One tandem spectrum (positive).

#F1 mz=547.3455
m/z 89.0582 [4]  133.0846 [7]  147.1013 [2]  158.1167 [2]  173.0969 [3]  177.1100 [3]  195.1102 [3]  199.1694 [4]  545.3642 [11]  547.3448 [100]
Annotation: By mass alone: 147.1013 C7H15O3+, 89.0582 C4H9O2+. Often a marker: 89.0582 (polyethylene glycol unit); isomers are possible. Formula: undetermined. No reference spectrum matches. Eluted at 5.6 min.

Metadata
Species: Homo sapiens
Acquired on: maXis
Preparation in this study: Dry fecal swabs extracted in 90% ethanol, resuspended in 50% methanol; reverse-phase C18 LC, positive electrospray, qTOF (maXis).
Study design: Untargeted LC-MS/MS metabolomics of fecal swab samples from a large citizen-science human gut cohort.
Material: feces
Extract: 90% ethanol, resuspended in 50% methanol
Project: AmericanGut3K dataset
MassIVE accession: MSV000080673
